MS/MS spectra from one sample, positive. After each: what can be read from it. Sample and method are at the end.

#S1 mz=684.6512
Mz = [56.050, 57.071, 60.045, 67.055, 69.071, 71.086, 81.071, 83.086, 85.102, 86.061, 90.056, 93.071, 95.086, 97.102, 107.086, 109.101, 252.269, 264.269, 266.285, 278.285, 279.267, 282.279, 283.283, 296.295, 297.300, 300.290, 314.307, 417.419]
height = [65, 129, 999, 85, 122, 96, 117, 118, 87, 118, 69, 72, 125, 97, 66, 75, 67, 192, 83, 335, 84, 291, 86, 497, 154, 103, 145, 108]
A weak lead: Cer 42:0;O4, C42H85NO5, [M+H]+. Estimated probability 0.83. RT = 20.1 min

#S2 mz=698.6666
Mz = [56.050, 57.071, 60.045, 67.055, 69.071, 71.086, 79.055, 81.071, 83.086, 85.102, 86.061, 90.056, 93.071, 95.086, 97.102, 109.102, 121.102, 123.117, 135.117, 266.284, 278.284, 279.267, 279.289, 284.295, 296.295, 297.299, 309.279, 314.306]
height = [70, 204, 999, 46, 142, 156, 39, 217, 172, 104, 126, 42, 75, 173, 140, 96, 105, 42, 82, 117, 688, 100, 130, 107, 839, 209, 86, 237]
Fragments: 314.306 C19H40NO2+, 296.295 C19H38NO+, 278.284 C19H36N+, 81.071 C6H9+, 60.045 C2H6NO+, 57.071 C4H9+. Likely the lipid Cer 43:0;O4 (C43H87NO5, [M+H]+). Estimated probability 0.87. RT = 20.1 min

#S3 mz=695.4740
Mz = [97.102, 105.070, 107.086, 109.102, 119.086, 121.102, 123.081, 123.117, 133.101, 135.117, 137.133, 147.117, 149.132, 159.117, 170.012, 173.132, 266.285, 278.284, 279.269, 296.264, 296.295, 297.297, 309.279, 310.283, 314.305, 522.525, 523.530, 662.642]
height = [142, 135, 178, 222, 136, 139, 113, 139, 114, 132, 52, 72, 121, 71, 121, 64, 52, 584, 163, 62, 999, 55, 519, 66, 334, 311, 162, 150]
By mass alone: 109.102 C8H13+, 107.086 C8H11+, 97.102 C7H13+. Formula: undetermined. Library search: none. RT = 20.1 min

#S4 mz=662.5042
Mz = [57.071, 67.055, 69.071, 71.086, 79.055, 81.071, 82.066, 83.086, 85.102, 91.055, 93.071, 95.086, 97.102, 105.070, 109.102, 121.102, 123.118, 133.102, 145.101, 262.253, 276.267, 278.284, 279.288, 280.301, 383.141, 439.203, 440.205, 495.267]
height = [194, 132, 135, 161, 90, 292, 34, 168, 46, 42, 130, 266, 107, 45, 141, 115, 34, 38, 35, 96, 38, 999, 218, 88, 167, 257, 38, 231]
By mass alone: 95.086 C7H11+, 81.071 C6H9+, 57.071 C4H9+. Tentative formulas, best first: C45H64N3O+, score 0.11. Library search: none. RT = 20.1 min

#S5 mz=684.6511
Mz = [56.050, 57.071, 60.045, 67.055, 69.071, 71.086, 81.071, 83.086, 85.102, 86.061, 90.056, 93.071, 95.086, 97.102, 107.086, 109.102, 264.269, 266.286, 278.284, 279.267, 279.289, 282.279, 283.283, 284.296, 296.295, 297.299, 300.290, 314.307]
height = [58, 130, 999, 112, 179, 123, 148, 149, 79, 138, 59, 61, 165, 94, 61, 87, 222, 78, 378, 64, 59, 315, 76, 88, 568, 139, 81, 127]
A weak lead: Cer 42:0;O4, C42H85NO5, [M+H]+. Estimated probability 0.83. RT = 20.0 min

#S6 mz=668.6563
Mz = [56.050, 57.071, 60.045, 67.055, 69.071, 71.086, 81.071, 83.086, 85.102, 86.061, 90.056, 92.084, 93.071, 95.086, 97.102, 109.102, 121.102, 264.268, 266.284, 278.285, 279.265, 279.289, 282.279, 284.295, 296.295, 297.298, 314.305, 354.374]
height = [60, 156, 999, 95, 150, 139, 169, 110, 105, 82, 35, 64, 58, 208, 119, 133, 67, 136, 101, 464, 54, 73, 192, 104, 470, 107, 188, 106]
Peaks explained: 296.295 C19H38NO+, 60.045 C2H6NO+. Likely formula C42H85NO4 ([M+H]+, ion C42H86NO4+). Estimated probability 0.89. RT = 20.1 min

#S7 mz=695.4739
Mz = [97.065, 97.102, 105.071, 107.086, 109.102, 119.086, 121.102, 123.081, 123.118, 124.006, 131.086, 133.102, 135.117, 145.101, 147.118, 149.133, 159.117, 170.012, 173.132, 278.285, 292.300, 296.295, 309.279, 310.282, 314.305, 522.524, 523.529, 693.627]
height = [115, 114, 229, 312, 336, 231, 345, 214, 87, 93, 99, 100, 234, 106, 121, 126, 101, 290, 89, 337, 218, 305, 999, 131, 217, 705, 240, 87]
By mass alone: 119.086 C9H11+, 109.102 C8H13+, 107.086 C8H11+. Tentative formulas, best first: C38H68N2O7P+, score 0.10. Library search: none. RT = 20.0 min

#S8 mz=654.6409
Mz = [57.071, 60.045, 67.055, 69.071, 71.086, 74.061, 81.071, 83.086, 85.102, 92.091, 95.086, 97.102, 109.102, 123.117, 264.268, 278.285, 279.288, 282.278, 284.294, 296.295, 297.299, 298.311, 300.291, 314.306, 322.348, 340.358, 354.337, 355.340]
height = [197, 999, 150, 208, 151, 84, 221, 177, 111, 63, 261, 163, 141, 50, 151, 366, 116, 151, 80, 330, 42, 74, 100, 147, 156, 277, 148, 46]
Likely the lipid Cer 41:0;O3 (C41H83NO4, [M+H]+). Estimated probability 0.83. RT = 20.0 min

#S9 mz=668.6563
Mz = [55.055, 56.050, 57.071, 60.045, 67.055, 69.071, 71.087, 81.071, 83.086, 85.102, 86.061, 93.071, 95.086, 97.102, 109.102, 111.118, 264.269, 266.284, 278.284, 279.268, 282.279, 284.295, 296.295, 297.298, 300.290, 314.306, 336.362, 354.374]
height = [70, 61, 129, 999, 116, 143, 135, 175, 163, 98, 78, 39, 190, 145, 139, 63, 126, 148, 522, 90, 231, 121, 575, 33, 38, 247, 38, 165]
Likely formula C42H85NO4 ([M+H]+, ion C42H86NO4+). Estimated probability 0.89. RT = 20.1 min

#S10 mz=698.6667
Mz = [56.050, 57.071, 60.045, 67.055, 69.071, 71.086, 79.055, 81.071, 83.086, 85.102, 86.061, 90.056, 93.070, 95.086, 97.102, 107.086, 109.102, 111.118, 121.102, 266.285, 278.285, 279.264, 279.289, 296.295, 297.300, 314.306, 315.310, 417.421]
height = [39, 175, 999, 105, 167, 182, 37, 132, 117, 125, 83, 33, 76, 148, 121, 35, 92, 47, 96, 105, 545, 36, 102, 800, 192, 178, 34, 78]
Likely the lipid Cer 43:0;O4 (C43H87NO5, [M+H]+). Estimated probability 0.87. RT = 20.0 min

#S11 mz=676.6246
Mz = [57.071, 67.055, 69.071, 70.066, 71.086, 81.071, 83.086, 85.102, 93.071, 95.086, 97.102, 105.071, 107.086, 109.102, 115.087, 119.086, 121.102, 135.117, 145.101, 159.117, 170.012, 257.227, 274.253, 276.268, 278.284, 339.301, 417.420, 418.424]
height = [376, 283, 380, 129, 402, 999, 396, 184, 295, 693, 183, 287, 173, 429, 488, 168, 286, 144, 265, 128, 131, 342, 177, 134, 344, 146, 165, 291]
Likely the lipid Cer 41:0;O3 (C41H83NO4, [M+Na]+). This ion alone may not settle the call. Estimated probability 0.71. RT = 20.0 min

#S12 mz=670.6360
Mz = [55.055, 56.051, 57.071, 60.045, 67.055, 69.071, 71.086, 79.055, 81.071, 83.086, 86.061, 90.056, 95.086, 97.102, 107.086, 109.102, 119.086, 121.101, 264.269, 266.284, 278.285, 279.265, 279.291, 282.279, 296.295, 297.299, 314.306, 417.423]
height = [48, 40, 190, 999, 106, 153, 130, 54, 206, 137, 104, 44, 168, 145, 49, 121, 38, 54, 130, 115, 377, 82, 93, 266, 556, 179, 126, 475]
Fragments: 296.295 C19H38NO+, 278.285 C19H36N+, 60.045 C2H6NO+. Likely the lipid Cer 41:0;O4 (C41H83NO5, [M+H]+). Estimated probability 0.78. RT = 20.0 min

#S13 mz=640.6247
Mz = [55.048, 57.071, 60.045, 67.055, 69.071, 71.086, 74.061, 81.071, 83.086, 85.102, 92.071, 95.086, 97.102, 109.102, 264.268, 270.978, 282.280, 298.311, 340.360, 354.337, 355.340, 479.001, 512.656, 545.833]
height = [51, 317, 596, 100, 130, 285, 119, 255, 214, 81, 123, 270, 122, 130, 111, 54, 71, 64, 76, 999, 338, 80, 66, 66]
By mass alone: 71.086 C5H11+, 60.045 C2H6NO+, 57.071 C4H9+. Formula: undetermined. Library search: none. RT = 20.0 min

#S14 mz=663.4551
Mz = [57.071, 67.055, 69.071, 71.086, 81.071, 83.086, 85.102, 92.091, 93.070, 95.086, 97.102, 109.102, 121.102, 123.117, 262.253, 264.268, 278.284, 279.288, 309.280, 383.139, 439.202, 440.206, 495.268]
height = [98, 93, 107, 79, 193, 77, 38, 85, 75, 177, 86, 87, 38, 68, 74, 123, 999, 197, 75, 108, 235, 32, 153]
Tentative composition C42H64O4P+. This spectrum alone may not be enough to confirm it. Much of the strong signal is not assigned to this ion. RT = 20.1 min

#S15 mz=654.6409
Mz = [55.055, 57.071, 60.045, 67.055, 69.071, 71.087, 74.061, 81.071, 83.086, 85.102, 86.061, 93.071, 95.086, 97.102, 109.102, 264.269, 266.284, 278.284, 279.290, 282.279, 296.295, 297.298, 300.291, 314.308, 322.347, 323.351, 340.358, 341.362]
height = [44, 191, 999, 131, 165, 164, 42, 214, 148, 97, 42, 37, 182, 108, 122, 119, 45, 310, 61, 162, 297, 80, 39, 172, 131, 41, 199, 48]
Main product ions: 340.358 C22H46NO+, 296.295 C19H38NO+, 278.284 C19H36N+, 81.071 C6H9+, 60.045 C2H6NO+, 57.071 C4H9+. Likely the lipid Cer 41:0;O3 (C41H83NO4, [M+H]+). Estimated probability 0.83. RT = 20.0 min

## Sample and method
Organism or sample type: Theonella swinhoei
MS platform: Q Exactive
Study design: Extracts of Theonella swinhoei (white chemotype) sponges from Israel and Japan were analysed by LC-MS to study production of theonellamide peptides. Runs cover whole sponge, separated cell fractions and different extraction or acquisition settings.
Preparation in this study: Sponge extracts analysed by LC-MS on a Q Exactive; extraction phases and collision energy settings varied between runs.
Sample: extract: 1-phase extraction
Data set: Theonella swinhoei (white chemotype)
